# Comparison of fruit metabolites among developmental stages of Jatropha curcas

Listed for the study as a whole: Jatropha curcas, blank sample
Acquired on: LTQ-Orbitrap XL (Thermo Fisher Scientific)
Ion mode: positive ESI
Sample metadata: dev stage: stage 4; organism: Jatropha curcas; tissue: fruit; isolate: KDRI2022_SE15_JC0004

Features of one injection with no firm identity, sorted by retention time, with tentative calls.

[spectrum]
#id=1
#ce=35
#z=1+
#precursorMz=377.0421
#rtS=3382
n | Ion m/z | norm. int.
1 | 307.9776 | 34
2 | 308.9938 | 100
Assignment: Reads as inorganic or metal-containing ion. A better scan would help confirm this.

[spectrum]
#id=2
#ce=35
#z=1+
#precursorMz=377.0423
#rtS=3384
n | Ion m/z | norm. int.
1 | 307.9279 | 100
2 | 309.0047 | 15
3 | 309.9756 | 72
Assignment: Reads as inorganic or metal-containing ion. A better scan would help confirm this.

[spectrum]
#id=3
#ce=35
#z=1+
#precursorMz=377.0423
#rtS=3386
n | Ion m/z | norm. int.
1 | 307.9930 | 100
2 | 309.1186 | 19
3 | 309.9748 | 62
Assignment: Reads as inorganic or metal-containing ion. A better scan would help confirm this.

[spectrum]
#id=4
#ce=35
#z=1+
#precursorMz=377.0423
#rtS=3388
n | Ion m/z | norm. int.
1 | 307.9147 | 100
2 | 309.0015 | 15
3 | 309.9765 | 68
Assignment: Reads as inorganic or metal-containing ion. A better scan would help confirm this.

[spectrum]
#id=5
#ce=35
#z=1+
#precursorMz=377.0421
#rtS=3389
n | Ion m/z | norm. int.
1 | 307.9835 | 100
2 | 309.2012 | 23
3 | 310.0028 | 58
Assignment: Reads as inorganic or metal-containing ion. A better scan would help confirm this.

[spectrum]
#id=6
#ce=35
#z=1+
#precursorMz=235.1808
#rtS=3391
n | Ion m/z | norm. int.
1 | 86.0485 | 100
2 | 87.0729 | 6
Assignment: Tentative composition C14H23N2O+.

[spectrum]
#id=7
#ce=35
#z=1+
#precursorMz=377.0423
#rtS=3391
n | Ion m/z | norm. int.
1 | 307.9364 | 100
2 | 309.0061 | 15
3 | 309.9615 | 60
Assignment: Reads as inorganic or metal-containing ion. A better scan would help confirm this.

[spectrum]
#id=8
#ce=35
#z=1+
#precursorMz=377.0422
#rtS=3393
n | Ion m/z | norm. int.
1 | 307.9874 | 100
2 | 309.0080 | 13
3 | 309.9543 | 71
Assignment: Reads as inorganic or metal-containing ion. A better scan would help confirm this.

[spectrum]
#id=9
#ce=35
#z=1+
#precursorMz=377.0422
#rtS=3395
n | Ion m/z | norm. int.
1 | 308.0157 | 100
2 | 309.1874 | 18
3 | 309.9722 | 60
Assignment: Reads as inorganic or metal-containing ion. A better scan would help confirm this.

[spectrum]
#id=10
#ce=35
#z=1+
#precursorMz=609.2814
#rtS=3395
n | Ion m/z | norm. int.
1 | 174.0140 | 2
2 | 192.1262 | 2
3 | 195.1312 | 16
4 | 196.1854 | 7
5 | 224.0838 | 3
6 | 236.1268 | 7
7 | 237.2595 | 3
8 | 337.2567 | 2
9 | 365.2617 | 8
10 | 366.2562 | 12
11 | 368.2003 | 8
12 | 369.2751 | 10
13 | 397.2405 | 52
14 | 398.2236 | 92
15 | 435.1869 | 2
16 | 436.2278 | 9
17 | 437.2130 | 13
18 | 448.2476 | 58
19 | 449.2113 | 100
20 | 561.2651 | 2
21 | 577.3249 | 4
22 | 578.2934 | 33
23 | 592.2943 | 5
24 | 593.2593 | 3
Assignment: [M+H]+ of C33H40N2O9; best candidate, uncertain: Reserpine, COC(=O)C1C2CC3c4[nH]c5cc(OC)ccc5c4CCN3CC2CC(OC(=O)c2cc(OC)c(OC)c(OC)c2)C1OC. A better scan would help confirm this.
Peaks:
- 236.1268 C13H18NO3+
- 368.2003 C26H26NO+
- 436.2278 C30H30NO2+
- 448.2476 C28H34NO4+
Structure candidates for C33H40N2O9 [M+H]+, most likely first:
- Reserpine, COC(=O)C1C2CC3c4[nH]c5cc(OC)ccc5c4CCN3CC2CC(OC(=O)c2cc(OC)c(OC)c(OC)c2)C1OC, p=0.52
- Methoserpidine, COC(=O)C1C2CC3c4[nH]c5ccc(OC)cc5c4CCN3CC2CC(OC(=O)c2cc(OC)c(OC)c(OC)c2)C1OC, p=0.06
- none of these, p=0.42

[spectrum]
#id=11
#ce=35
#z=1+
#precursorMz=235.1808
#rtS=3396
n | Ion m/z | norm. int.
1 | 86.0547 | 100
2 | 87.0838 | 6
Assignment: Tentative composition C14H23N2O+. Some main peaks are unassigned, so the spectrum may be mixed.

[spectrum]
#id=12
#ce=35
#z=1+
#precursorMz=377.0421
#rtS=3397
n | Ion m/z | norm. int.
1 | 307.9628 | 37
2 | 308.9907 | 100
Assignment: Reads as inorganic or metal-containing ion. A better scan would help confirm this.

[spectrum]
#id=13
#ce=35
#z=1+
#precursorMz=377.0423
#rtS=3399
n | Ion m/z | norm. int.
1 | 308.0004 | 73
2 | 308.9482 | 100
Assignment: Reads as inorganic or metal-containing ion. A better scan would help confirm this.

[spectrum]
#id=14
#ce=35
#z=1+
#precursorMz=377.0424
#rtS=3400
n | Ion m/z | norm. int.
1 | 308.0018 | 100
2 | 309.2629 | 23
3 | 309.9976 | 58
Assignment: Reads as inorganic or metal-containing ion. A better scan would help confirm this.

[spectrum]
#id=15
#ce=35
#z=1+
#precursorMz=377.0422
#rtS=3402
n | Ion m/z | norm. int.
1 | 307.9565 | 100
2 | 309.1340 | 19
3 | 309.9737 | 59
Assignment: Reads as inorganic or metal-containing ion.

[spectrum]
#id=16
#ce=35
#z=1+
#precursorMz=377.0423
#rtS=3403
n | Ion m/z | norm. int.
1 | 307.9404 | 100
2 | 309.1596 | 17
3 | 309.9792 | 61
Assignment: Reads as inorganic or metal-containing ion.
